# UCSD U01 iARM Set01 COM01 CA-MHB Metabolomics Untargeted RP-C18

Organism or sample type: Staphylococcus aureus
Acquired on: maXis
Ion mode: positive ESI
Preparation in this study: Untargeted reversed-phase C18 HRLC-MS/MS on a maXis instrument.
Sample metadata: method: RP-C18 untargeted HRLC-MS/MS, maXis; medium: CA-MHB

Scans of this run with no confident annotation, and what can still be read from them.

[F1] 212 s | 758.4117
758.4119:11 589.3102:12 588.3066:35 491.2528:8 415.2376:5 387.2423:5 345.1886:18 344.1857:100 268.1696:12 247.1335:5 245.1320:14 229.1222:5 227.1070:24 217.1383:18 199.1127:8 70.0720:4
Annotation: Likely formula C37H55N7O10 ([M+H]+, ion C37H56N7O10+). Class: Carboxylic acids and derivatives.
Possible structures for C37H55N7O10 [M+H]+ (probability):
  CC(NC(=O)C(N)C(C)C)C(=O)N1CCCC1C(=O)NC(Cc1ccccc1)C(=O)N1CCCC1C(=O)NC(CCC(=O)O)C(=O)NC(C(=O)O)C(C)C (in silico): 0.22
  something else: 0.78
Annotated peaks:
  m/z 199.1127 C14H15O+
  m/z 227.1070 C15H15O2+
  m/z 229.1222 C15H17O2+
  m/z 245.1320 C19H17+
  m/z 247.1335 C15H19O3+
  m/z 268.1696 C18H22NO+
  m/z 758.4119 C37H56N7O10+ precursor

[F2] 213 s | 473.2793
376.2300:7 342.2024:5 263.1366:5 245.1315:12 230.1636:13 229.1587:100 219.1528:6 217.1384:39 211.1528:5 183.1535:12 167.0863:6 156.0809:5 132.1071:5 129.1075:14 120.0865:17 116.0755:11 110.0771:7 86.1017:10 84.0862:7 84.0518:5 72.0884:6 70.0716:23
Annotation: The ion is C25H37N4O5+. This scan alone may not settle the call.

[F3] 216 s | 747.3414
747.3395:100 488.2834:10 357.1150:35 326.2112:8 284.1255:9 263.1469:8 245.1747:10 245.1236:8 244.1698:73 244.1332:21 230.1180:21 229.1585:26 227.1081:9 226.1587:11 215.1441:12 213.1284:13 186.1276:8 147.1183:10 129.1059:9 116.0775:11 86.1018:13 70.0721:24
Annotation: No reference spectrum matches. Formula: undetermined.

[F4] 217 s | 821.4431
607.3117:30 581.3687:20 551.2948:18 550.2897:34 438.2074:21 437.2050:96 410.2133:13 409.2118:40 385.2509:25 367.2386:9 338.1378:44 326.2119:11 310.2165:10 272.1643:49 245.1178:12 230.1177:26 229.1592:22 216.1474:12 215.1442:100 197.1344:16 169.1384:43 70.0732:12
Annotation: Likely formula C38H60N8O12 ([M+H]+, ion C38H61N8O12+).
Possible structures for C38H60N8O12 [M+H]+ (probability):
  CC(C)CC(NC(=O)C(NC(=O)C1CCCN1C(=O)C(CCC(=O)O)NC(=O)C1CCC(=O)N1)C(C)C)C(=O)NCC(=O)N1CCCC1C(=O)NC(C(=O)O)C(C)C (in silico): 0.20
  something else: 0.80
Annotated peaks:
  m/z 215.1442 C15H19O+
  m/z 229.1592 C16H21O+
  m/z 230.1177 C14H16NO2+
  m/z 245.1178 C15H17O3+
  m/z 310.2165 C21H28NO+
  m/z 326.2119 C21H28NO2+

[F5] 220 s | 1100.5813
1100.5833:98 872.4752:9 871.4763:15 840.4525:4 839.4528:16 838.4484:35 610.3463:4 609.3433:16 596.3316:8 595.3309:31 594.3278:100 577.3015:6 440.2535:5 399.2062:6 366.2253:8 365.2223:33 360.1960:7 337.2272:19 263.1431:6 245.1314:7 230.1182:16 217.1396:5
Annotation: The ion is C55H78N11O13+. Class: Carboxylic acids and derivatives.
Annotated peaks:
  m/z 230.1182 C14H16NO2+
  m/z 263.1431 C19H19O+
  m/z 337.2272 C22H29N2O+
  m/z 1100.5833 C55H78N11O13+ precursor

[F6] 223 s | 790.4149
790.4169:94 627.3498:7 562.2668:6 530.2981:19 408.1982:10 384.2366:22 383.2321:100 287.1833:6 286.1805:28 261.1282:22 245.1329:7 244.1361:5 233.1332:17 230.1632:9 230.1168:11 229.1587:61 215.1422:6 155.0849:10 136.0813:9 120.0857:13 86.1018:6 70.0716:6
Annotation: Likely CCC(C)C(NC(=O)C1CCCN1C(=O)CNC(=O)C1CCCN1C(=O)C(Cc1ccccc1)NC(=O)C1CCCN1C(=O)C(N)Cc1ccc(O)cc1)C(=O)O or a close isomer (C41H55N7O9, [M+H]+).
Possible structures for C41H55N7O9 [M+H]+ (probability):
  CCC(C)C(NC(=O)C1CCCN1C(=O)CNC(=O)C1CCCN1C(=O)C(Cc1ccccc1)NC(=O)C1CCCN1C(=O)C(N)Cc1ccc(O)cc1)C(=O)O: 0.70
  something else: 0.30
Annotated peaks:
  m/z 155.0849 C12H11+
  m/z 215.1422 C15H19O+
  m/z 229.1587 C16H21O+
  m/z 233.1332 C18H17+
  m/z 245.1329 C19H17+
  m/z 261.1282 C19H17O+
  m/z 286.1805 C18H24NO2+
  m/z 790.4169 C41H56N7O9+ precursor

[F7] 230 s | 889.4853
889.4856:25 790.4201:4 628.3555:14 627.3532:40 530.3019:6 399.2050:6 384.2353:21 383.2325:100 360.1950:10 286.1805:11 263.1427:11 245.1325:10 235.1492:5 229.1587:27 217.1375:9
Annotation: [M+H]+ of C46H64N8O10; a weak lead is CCC(C)C(NC(=O)C1CCCN1C(=O)CNC(=O)C1CCCN1C(=O)C(Cc1ccccc1)NC(=O)C1CCCN1C(=O)C(Cc1ccc(O)cc1)NC(=O)C(N)C(C)C)C(=O)O or something close to it. Class: Carboxylic acids and derivatives.
Possible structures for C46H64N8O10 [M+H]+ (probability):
  CCC(C)C(NC(=O)C1CCCN1C(=O)CNC(=O)C1CCCN1C(=O)C(Cc1ccccc1)NC(=O)C1CCCN1C(=O)C(Cc1ccc(O)cc1)NC(=O)C(N)C(C)C)C(=O)O: 0.38
  something else: 0.62
Annotated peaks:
  m/z 229.1587 C16H21O+
  m/z 235.1492 C18H19+
  m/z 263.1427 C19H19O+
  m/z 286.1805 C18H24NO2+
  m/z 790.4201 C41H56N7O9+ loss of C5H9NO
  m/z 889.4856 C46H65N8O10+ precursor

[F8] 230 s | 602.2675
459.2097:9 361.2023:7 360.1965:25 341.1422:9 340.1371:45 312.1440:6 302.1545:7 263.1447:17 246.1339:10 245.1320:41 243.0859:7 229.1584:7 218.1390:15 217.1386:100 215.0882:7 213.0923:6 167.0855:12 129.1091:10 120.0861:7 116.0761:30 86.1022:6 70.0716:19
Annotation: Likely formula C29H39N5O7S ([M+H]+, ion C29H40N5O7S+). This scan alone may not settle the call.
Possible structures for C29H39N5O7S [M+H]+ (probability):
  CSCCC(NC(=O)C1CCC(=O)N1)C(=O)N1CCCC1C(=O)NC(Cc1ccccc1)C(=O)N1CCCC1C(=O)O (in silico): 0.20
  something else: 0.80
Annotated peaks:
  m/z 213.0923 C14H13O2+
  m/z 217.1386 C10H21N2OS+
  m/z 229.1584 C16H21O+

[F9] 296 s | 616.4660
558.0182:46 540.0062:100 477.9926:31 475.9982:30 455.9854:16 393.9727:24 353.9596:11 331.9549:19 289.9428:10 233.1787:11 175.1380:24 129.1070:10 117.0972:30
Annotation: The ion is C30H66NO11+. This scan alone may not settle the call. Some main peaks are unassigned, so the spectrum may be mixed.

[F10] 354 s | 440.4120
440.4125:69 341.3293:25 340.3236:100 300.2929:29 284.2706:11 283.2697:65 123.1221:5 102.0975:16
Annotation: The ion is C27H54NO3+. This scan alone may not settle the call.

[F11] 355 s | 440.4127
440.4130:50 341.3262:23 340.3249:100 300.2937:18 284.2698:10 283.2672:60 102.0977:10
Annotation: The ion is C27H54NO3+. This scan alone may not settle the call. Some main peaks are unassigned, so the spectrum may be mixed.

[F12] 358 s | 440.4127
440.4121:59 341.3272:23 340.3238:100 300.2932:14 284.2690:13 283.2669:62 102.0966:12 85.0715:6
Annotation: Likely formula C27H53NO3 ([M+H]+, ion C27H54NO3+).

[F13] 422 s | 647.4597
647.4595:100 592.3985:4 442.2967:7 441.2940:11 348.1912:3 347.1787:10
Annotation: [M+H]+ of C42H63O3P; best candidate, uncertain: Irgafos 168, CC(C)(C)c1ccc(OP(Oc2ccc(C(C)(C)C)cc2C(C)(C)C)Oc2ccc(C(C)(C)C)cc2C(C)(C)C)c(C(C)(C)C)c1. Class: Benzene and substituted derivatives.
Possible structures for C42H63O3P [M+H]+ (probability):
  Irgafos 168, CC(C)(C)c1ccc(OP(Oc2ccc(C(C)(C)C)cc2C(C)(C)C)Oc2ccc(C(C)(C)C)cc2C(C)(C)C)c(C(C)(C)C)c1: 0.68
  CC(C)(C)C1=CC(C(C)(C)C)C(OP(Oc2ccc(C(C)(C)C)cc2C(C)(C)C)Oc2ccc(C(C)(C)C)cc2C(C)(C)C)=C=C1: 0.05
  tris(2,6-ditert-butylphenyl) phosphite, CC(C)(C)c1cccc(C(C)(C)C)c1OP(Oc1c(C(C)(C)C)cccc1C(C)(C)C)Oc1c(C(C)(C)C)cccc1C(C)(C)C: 0.04
  something else: 0.23

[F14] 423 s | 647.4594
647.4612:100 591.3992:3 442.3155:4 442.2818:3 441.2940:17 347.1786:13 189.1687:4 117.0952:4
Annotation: [M+H]+ of C42H63O3P; a weak lead is Irgafos 168, CC(C)(C)c1ccc(OP(Oc2ccc(C(C)(C)C)cc2C(C)(C)C)Oc2ccc(C(C)(C)C)cc2C(C)(C)C)c(C(C)(C)C)c1 or something close to it.
Possible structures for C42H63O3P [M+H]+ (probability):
  Irgafos 168, CC(C)(C)c1ccc(OP(Oc2ccc(C(C)(C)C)cc2C(C)(C)C)Oc2ccc(C(C)(C)C)cc2C(C)(C)C)c(C(C)(C)C)c1: 0.37
  tris(3,5-ditert-butylphenyl) phosphite, CC(C)(C)c1cc(OP(Oc2cc(C(C)(C)C)cc(C(C)(C)C)c2)Oc2cc(C(C)(C)C)cc(C(C)(C)C)c2)cc(C(C)(C)C)c1: 0.06
  tris(2,3-ditert-butylphenyl) phosphite, CC(C)(C)c1cccc(OP(Oc2cccc(C(C)(C)C)c2C(C)(C)C)Oc2cccc(C(C)(C)C)c2C(C)(C)C)c1C(C)(C)C: 0.03
  something else: 0.54
Annotated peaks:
  m/z 591.3992 C38H56O3P+ loss of C4H8
  m/z 647.4612 C42H64O3P+ precursor

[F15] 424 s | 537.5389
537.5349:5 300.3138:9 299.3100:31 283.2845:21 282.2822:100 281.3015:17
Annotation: The ion is C34H69N2O2+. This scan alone may not settle the call. Some main peaks are unassigned, so the spectrum may be mixed.

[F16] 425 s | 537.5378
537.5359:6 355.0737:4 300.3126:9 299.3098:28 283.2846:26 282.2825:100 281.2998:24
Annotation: The ion is C34H69N2O2+. This scan alone may not settle the call. Some main peaks are unassigned, so the spectrum may be mixed.

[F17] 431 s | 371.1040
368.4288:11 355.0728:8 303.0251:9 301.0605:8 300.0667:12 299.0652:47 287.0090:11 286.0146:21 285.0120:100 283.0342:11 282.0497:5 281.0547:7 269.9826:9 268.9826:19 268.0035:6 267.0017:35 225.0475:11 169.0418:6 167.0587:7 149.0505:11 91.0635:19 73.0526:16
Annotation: Reads as siloxane background ion.

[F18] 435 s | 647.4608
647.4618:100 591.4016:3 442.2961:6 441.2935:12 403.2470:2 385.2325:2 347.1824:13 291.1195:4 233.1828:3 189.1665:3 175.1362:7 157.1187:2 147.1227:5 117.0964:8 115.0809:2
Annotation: The ion is C42H64O3P+. This scan alone may not settle the call.

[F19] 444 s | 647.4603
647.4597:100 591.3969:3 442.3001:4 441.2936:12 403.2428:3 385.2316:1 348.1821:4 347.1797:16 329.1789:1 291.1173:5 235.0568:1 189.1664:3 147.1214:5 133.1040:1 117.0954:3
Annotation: [M+H]+ of C42H63O3P; best candidate, uncertain: Irgafos 168, CC(C)(C)c1ccc(OP(Oc2ccc(C(C)(C)C)cc2C(C)(C)C)Oc2ccc(C(C)(C)C)cc2C(C)(C)C)c(C(C)(C)C)c1. Class: Benzene and substituted derivatives.
Possible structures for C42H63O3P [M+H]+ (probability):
  Irgafos 168, CC(C)(C)c1ccc(OP(Oc2ccc(C(C)(C)C)cc2C(C)(C)C)Oc2ccc(C(C)(C)C)cc2C(C)(C)C)c(C(C)(C)C)c1: 0.60
  tris(3,5-ditert-butylphenyl) phosphite, CC(C)(C)c1cc(OP(Oc2cc(C(C)(C)C)cc(C(C)(C)C)c2)Oc2cc(C(C)(C)C)cc(C(C)(C)C)c2)cc(C(C)(C)C)c1: 0.04
  something else: 0.36
Annotated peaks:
  m/z 291.1173 C23H15+
  m/z 403.2428 C24H36O3P+
  m/z 591.3969 C38H56O3P+ loss of C4H8
  m/z 647.4597 C42H64O3P+ precursor

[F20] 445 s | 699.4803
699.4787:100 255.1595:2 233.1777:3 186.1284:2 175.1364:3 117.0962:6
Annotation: Reads as siloxane background ion. This scan alone may not settle the call.

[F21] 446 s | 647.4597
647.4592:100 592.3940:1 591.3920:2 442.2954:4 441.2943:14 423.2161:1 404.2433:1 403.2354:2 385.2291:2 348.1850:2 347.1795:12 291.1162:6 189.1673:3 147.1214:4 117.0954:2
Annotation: [M+H]+ of C42H63O3P; best candidate, uncertain: Irgafos 168, CC(C)(C)c1ccc(OP(Oc2ccc(C(C)(C)C)cc2C(C)(C)C)Oc2ccc(C(C)(C)C)cc2C(C)(C)C)c(C(C)(C)C)c1.
Possible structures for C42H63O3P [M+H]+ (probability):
  Irgafos 168, CC(C)(C)c1ccc(OP(Oc2ccc(C(C)(C)C)cc2C(C)(C)C)Oc2ccc(C(C)(C)C)cc2C(C)(C)C)c(C(C)(C)C)c1: 0.59
  tris(3,5-ditert-butylphenyl) phosphite, CC(C)(C)c1cc(OP(Oc2cc(C(C)(C)C)cc(C(C)(C)C)c2)Oc2cc(C(C)(C)C)cc(C(C)(C)C)c2)cc(C(C)(C)C)c1: 0.04
  something else: 0.37
Annotated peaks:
  m/z 591.3920 C38H56O3P+ loss of C4H8
  m/z 647.4592 C42H64O3P+ precursor

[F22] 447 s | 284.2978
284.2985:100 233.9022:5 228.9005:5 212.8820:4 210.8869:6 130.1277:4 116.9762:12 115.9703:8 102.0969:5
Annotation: Reads as inorganic or metal-containing ion. This scan alone may not settle the call.
